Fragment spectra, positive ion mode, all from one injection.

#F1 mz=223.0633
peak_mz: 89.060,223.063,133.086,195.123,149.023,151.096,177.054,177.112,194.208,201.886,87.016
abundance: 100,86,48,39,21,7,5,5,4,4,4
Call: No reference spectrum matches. Formula: undetermined. By mass alone: 89.060 C4H9O2+. Commonly read as 89.060 (polyethylene glycol unit), though other structures fit. Retention 0.0 min.

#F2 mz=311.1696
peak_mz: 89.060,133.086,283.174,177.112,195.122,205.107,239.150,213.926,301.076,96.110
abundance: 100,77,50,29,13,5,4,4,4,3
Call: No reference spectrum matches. Formula: undetermined. By mass alone: 89.060 C4H9O2+. Commonly read as 89.060 (polyethylene glycol unit), though other structures fit. Retention 0.0 min.

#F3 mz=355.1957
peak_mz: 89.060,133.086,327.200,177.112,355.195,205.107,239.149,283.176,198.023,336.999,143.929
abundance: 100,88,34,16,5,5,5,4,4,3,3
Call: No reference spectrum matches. Formula: undetermined. By mass alone: 89.060 C4H9O2+. Commonly read as 89.060 (polyethylene glycol unit), though other structures fit. Retention 0.0 min.

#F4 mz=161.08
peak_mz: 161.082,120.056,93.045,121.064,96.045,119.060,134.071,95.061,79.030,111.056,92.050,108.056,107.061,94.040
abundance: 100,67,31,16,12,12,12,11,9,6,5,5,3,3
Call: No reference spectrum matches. Formula: undetermined. By mass alone: 96.045 C5H6NO+, 95.061 C5H7N2+, 93.045 C5H5N2+, 92.050 C6H6N+, 79.030 C4H3N2+. Retention 0.0 min.

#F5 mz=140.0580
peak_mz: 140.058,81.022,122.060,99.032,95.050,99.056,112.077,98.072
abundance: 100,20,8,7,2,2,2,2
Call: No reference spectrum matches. Formula: undetermined. By mass alone: 99.056 C4H7N2O+. Retention 0.1 min.

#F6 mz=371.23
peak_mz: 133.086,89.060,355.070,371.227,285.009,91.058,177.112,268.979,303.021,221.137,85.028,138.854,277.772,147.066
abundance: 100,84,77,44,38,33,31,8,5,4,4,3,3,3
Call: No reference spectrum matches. Formula: undetermined. By mass alone: 89.060 C4H9O2+. Commonly read as 89.060 (polyethylene glycol unit), though other structures fit. Retention 0.1 min.

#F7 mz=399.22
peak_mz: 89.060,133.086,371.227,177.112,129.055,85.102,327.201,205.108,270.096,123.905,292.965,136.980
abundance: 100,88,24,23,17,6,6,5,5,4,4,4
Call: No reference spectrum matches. Formula: undetermined. By mass alone: 129.055 C6H9O3+, 89.060 C4H9O2+, 85.102 C6H13+. Commonly read as 89.060 (polyethylene glycol unit), though other structures fit. Retention 0.1 min.

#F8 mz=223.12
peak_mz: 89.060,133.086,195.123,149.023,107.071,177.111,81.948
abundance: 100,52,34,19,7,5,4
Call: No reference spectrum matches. Formula: undetermined. By mass alone: 107.071 C4H11O3+, 89.060 C4H9O2+. Commonly read as 89.060 (polyethylene glycol unit), though other structures fit. Retention 0.1 min.

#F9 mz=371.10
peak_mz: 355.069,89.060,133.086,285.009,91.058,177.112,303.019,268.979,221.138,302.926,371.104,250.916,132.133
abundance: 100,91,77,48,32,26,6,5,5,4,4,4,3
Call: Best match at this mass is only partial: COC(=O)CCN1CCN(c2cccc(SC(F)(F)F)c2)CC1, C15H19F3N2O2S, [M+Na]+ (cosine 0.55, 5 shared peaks). Formula: undetermined. By mass alone: 89.060 C4H9O2+. Commonly read as 89.060 (polyethylene glycol unit), though other structures fit. Retention 0.1 min.

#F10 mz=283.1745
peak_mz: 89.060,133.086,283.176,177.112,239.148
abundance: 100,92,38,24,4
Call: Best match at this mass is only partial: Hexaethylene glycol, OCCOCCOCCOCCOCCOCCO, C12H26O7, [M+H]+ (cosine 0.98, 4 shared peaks). Formula: undetermined. By mass alone: 89.060 C4H9O2+. Commonly read as 89.060 (polyethylene glycol unit), though other structures fit. Retention 0.1 min.

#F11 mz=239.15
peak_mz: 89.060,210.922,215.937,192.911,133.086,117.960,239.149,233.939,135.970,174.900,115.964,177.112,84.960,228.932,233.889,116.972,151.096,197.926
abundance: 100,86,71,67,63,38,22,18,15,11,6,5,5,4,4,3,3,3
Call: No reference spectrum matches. Formula: undetermined. By mass alone: 89.060 C4H9O2+. Commonly read as 89.060 (polyethylene glycol unit), though other structures fit. Retention 0.1 min.

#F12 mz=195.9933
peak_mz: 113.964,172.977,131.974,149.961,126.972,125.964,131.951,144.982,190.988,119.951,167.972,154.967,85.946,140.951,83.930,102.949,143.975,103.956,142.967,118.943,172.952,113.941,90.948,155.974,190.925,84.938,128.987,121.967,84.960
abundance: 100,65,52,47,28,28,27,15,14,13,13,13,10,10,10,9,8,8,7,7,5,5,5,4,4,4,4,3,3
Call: Likely inorganic or metal-containing ion. Confidence 0.80. Retention 0.1 min.

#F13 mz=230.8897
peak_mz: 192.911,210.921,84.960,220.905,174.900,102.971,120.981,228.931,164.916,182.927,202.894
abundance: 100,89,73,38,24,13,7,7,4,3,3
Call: Likely inorganic or metal-containing ion. Confidence 0.80. Retention 0.1 min.

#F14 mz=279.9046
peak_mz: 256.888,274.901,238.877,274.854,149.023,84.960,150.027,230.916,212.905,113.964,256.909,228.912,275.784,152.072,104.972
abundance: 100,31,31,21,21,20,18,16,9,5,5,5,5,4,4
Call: Likely inorganic or metal-containing ion. Confidence 0.65. Retention 0.1 min.

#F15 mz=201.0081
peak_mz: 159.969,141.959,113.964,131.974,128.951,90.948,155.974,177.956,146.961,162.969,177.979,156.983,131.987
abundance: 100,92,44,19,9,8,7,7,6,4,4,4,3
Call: Likely inorganic or metal-containing ion. Confidence 0.80. Retention 0.2 min.

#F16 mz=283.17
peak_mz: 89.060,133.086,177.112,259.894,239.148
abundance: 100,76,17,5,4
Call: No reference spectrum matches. Formula: undetermined. By mass alone: 89.060 C4H9O2+. Commonly read as 89.060 (polyethylene glycol unit), though other structures fit. Retention 0.2 min.

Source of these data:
Source: Homo sapiens
Instrument: Q Exactive
This injection: method: Q Exactive; material: feces
Title: AMG SeedGrant
